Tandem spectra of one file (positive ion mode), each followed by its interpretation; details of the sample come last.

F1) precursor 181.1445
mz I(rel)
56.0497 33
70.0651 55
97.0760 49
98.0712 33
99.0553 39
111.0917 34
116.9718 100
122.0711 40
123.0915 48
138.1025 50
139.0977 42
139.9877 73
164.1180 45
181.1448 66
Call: Tentative composition C9H17N4+. (p = 0.68). Retention 251 s.
Peaks: 181.1448 precursor; 164.1180 C9H14N3+ (NH3 lost); 139.0977 C6H11N4+ (C3H6 lost); 138.1025 C7H12N3+ (C2H5N lost); 123.0915 C7H11N2+ (C2H6N2 lost); 122.0711 C6H8N3+ (C3H9N lost); 111.0917 C6H11N2+ (C3H6N2 lost); 98.0712 C4H8N3+ (C5H9N lost); 97.0760 C5H9N2+ (C4H8N2 lost); 70.0651 C4H8N+ (C5H9N3 lost); 56.0497 C3H6N+ (C6H11N3 lost)

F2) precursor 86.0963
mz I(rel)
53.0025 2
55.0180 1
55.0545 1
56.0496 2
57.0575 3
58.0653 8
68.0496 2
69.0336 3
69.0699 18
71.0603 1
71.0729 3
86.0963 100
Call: C5H12N+; most likely C5H11N as [M+H]+. No structure assigned. (p = 0.78). Retention 251 s.
Peaks: 86.0963 precursor; 69.0699 C5H9+ (NH3 lost); 58.0653 C3H8N+ (C2H4 lost); 56.0496 C3H6N+ (C2H6 lost); 55.0545 C4H7+ (CH5N lost)

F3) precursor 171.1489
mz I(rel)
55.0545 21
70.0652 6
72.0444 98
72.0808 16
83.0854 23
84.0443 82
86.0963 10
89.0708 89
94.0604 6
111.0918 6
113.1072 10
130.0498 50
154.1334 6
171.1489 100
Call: Tentative composition C9H19N2O+. (p = 0.57). Retention 255 s.
Peaks: 171.1489 precursor; 113.1072 C6H13N2+ (C3H6O lost); 111.0918 C6H11N2+ (C3H8O lost); 89.0708 C3H9N2O+ (C6H10 lost); 86.0963 C5H12N+ (C4H7NO lost); 84.0443 C4H6NO+ (C5H13N lost); 83.0854 C6H11+ (C3H8N2O lost); 72.0808 C4H10N+ (C5H9NO lost); 72.0444 C3H6NO+ (C6H13N lost); 70.0652 C4H8N+ (C5H11NO lost); 55.0545 C4H7+ (C5H12N2O lost)

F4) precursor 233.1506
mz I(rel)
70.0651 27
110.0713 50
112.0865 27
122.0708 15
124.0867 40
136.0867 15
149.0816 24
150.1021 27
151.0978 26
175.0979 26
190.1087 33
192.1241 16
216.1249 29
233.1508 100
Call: Tentative composition C11H17N6+. Another ion of the same compound would help confirm this. (p = 0.88). Retention 256 s.
Peaks: 233.1508 precursor; 216.1249 C11H14N5+ (NH3 lost); 192.1241 C9H14N5+ (C2H3N lost); 190.1087 C9H12N5+ (C2H5N lost); 175.0979 C9H11N4+ (C2H6N2 lost); 151.0978 C7H11N4+ (C4H6N2 lost); 150.1021 C8H12N3+ (C3H5N3 lost); 149.0816 C7H9N4+ (C4H8N2 lost); 136.0867 C7H10N3+ (C4H7N3 lost); 124.0867 C6H10N3+ (C5H7N3 lost); 122.0708 C6H8N3+ (C5H9N3 lost); 112.0865 C5H10N3+ (C6H7N3 lost); 110.0713 C5H8N3+ (C6H9N3 lost); 70.0651 C4H8N+ (C7H9N5 lost)

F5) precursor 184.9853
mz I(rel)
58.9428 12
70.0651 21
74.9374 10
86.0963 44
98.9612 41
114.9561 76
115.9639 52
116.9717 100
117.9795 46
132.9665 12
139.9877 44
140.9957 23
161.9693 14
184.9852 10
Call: Reads as inorganic or metal-containing ion. (p = 0.80). Retention 257 s.

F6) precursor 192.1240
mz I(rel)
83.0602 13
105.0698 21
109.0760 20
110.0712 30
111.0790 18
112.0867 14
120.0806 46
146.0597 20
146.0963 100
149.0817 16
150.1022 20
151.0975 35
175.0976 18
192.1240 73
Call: Tentative composition C9H14N5+. (p = 0.78). Retention 257 s.
Peaks: 192.1240 precursor; 175.0976 C9H11N4+ (NH3 lost); 151.0975 C7H11N4+ (C2H3N lost); 150.1022 C8H12N3+ (CH2N2 lost); 149.0817 C7H9N4+ (C2H5N lost); 112.0867 C5H10N3+ (C4H4N2 lost); 110.0712 C5H8N3+ (C4H6N2 lost); 109.0760 C6H9N2+ (C3H5N3 lost); 83.0602 C4H7N2+ (C5H7N3 lost)

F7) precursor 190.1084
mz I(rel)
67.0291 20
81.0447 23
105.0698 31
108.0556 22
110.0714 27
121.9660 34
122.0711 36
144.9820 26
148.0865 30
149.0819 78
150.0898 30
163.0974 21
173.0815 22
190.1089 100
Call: The ion is C9H12N5+. This scan alone may not settle the call. (p = 0.97). Retention 261 s.
Peaks: 190.1089 precursor; 173.0815 C9H9N4+ (NH3 lost); 163.0974 C8H11N4+ (HCN lost); 150.0898 C7H10N4+•; 149.0819 C7H9N4+ (C2H3N lost); 148.0865 C8H10N3+ (CH2N2 lost); 122.0711 C6H8N3+ (C3H4N2 lost); 110.0714 C5H8N3+ (C4H4N2 lost); 108.0556 C5H6N3+ (C4H6N2 lost); 81.0447 C4H5N2+ (C5H7N3 lost); 67.0291 C3H3N2+ (C6H9N3 lost)

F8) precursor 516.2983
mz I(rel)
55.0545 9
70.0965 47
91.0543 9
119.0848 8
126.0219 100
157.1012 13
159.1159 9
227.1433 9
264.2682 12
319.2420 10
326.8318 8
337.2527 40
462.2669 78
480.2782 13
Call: [M+H]+ of C26H45NO7S; probably Taurocholic acid, CC(CCC(=O)NCCS(=O)(=O)O)C1CCC2C3C(O)CC4CC(O)CCC4(C)C3CC(O)C12C or a near isomer. (p = 0.82). Retention 263 s.
Peaks: 480.2782 C26H42NO5S+ (2 H2O lost); 462.2669 C26H40NO4S+ (3 H2O lost); 337.2527 C24H33O+ (C2H13NO6S lost); 319.2420 C24H31+ (C2H15NO7S lost); 264.2682 C18H34N+; 227.1433 C16H19O+; 159.1159 C12H15+; 157.1012 C12H13+; 126.0219 C2H8NO3S+; 119.0848 C9H11+; 91.0543 C7H7+; 55.0545 C4H7+
Structure candidates for C26H45NO7S [M+H]+, most likely first: Taurocholic acid, CC(CCC(=O)NCCS(=O)(=O)O)C1CCC2C3C(O)CC4CC(O)CCC4(C)C3CC(O)C12C (35%); taurohyocholic acid, CC(CCC(=O)NCCS(=O)(=O)O)C1CCC2C3C(O)C(O)C4CC(O)CCC4(C)C3CCC12C (15%); CC(CCC(=O)NCCS(=O)(=O)O)C1CCC2C3(O)CCC4CC(O)CCC4(C)C3CC(O)C12C (10%); CC(CCC(=O)NCCS(=O)(=O)O)C1CCC2(O)C3C(O)CC4CC(O)CCC4(C)C3CCC12C (4%); not listed (36%)

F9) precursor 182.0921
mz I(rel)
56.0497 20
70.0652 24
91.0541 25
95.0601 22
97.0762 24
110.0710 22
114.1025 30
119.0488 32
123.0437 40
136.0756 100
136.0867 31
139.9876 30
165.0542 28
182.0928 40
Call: Tentative composition C8H12N3O2+. (p = 0.72). Retention 264 s.
Peaks: 182.0928 precursor; 136.0867 C7H10N3+ (CH2O2 lost); 123.0437 C7H7O2+ (CH5N3 lost); 110.0710 C5H8N3+ (C3H4O2 lost); 97.0762 C5H9N2+ (C3H3NO2 lost); 95.0601 C5H7N2+ (C3H5NO2 lost); 91.0541 C7H7+ (CH5N3O2 lost); 70.0652 C4H8N+ (C4H4N2O2 lost); 56.0497 C3H6N+ (C5H6N2O2 lost)
Structure candidates for C8H11N3O2 [M+H]+, most likely first: CC(=O)C(=O)NCCc1cnc[nH]1 (in silico) (13%); 2-(ethenylamino)-3-(1H-imidazol-5-yl)propanoic acid, C=CNC(Cc1cnc[nH]1)C(=O)O (3%); not listed (84%)

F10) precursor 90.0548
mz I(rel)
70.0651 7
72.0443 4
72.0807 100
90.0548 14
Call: The ion is C3H8NO2+. Some main peaks are unassigned, so the spectrum may be mixed. Retention 265 s.

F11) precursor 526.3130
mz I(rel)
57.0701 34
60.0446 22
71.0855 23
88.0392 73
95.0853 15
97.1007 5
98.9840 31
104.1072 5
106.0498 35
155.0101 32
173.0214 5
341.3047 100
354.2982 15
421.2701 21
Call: A weak lead: LPS 18:0, C24H48NO9P, [M+H]+. (p = 0.69). Retention 265 s.
Peaks: 421.2701 C21H42O6P+ (C3H7NO3 lost); 341.3047 C21H41O3+ (C3H8NO6P lost); 173.0214 C3H10O6P+; 155.0101 C3H8O5P+; 106.0498 C3H8NO3+; 104.1072 C5H14NO+; 98.9840 H4O4P+; 97.1007 C7H13+; 95.0853 C7H11+; 88.0392 C3H6NO2+; 71.0855 C5H11+; 60.0446 C2H6NO+; 57.0701 C4H9+

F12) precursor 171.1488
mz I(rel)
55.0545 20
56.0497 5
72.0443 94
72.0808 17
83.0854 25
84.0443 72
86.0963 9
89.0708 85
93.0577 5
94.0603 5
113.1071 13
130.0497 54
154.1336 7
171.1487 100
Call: Tentative composition C9H19N2O+. (p = 0.57). Retention 266 s.
Peaks: 171.1487 precursor; 113.1071 C6H13N2+ (C3H6O lost); 89.0708 C3H9N2O+ (C6H10 lost); 86.0963 C5H12N+ (C4H7NO lost); 84.0443 C4H6NO+ (C5H13N lost); 83.0854 C6H11+ (C3H8N2O lost); 72.0808 C4H10N+ (C5H9NO lost); 72.0443 C3H6NO+ (C6H13N lost); 56.0497 C3H6N+ (C6H13NO lost); 55.0545 C4H7+ (C5H12N2O lost)

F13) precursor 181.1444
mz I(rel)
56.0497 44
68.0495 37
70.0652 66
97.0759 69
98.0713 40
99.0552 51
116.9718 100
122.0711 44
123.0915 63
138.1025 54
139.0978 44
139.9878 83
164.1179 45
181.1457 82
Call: The ion is C9H17N4+. (p = 0.95). Retention 268 s.
Peaks: 181.1457 precursor; 164.1179 C9H14N3+ (NH3 lost); 139.0978 C6H11N4+ (C3H6 lost); 138.1025 C7H12N3+ (C2H5N lost); 123.0915 C7H11N2+ (C2H6N2 lost); 122.0711 C6H8N3+ (C3H9N lost); 98.0713 C4H8N3+ (C5H9N lost); 97.0759 C5H9N2+ (C4H8N2 lost); 70.0652 C4H8N+ (C5H9N3 lost); 68.0495 C4H6N+ (C5H11N3 lost); 56.0497 C3H6N+ (C6H11N3 lost)

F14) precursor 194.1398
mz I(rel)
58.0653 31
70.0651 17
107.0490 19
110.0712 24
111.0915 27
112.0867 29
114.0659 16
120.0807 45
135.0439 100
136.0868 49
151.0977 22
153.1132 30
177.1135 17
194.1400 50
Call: Tentative composition C9H16N5+. (p = 0.83). Retention 268 s.
Peaks: 194.1400 precursor; 153.1132 C7H13N4+ (C2H3N lost); 151.0977 C7H11N4+ (C2H5N lost); 136.0868 C7H10N3+ (C2H6N2 lost); 112.0867 C5H10N3+ (C4H6N2 lost); 111.0915 C6H11N2+ (C3H5N3 lost); 110.0712 C5H8N3+ (C4H8N2 lost); 70.0651 C4H8N+ (C5H8N4 lost); 58.0653 C3H8N+ (C6H8N4 lost)

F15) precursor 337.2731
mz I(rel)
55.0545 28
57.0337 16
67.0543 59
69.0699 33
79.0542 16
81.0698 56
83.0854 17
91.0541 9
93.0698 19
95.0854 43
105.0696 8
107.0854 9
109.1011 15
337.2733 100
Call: Likely the lipid MG 18:2 (C21H38O4, [M+H-H2O]+). (p = 0.70). Retention 268 s.
Peaks: 337.2733 precursor; 109.1011 C8H13+; 107.0854 C8H11+; 105.0696 C8H9+; 95.0854 C7H11+; 93.0698 C7H9+; 91.0541 C7H7+; 83.0854 C6H11+; 81.0698 C6H9+; 79.0542 C6H7+; 69.0699 C5H9+; 67.0543 C5H7+; 57.0337 C3H5O+; 55.0545 C4H7+

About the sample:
Species: Mus musculus
Mass spectrometer: Q Exactive
Preparation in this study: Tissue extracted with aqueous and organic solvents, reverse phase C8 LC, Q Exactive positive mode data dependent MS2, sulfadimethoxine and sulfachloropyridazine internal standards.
Run details: method: C8 reverse phase, positive mode, Q Exactive ddMS2; treatment: uninfected control; distance from anus: 15 cm; setting: ileum; time: 12 days post infection; health: healthy; material: small intestine tissue
Data set: Mice GIMap Small-Intestine Positive
